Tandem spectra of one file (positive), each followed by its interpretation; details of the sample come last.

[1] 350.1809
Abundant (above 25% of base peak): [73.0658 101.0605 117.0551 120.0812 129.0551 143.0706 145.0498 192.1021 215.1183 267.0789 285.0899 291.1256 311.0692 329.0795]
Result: Low-mass fragments fit 129.0551 C6H9O3+, 120.0812 C8H10N+, 117.0551 C5H9O3+, 101.0605 C5H9O2+. RT = 3.7 min

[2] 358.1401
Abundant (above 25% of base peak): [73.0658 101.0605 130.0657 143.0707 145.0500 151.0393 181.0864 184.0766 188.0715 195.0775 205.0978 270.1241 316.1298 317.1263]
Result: Precursor loses C2H2O to 316.1298. Low-mass fragments fit 130.0657 C9H8N+, 101.0605 C5H9O2+. RT = 3.8 min

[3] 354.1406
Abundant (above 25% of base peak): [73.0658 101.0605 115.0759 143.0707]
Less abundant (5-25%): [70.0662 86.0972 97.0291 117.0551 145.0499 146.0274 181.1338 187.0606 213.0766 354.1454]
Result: Low-mass fragments fit 117.0551 C5H9O3+, 115.0759 C6H11O2+, 101.0605 C5H9O2+, 97.0291 C5H5O2+, 86.0972 C5H12N+. RT = 3.8 min

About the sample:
Source: Fusarium fujikuroi
Acquired on: Q Exactive
Medium: high-nitrogen ICI medium (60 mM NH4NO3)
Material: culture extract
Treatment: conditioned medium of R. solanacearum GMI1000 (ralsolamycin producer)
Project: Fusarium
Repository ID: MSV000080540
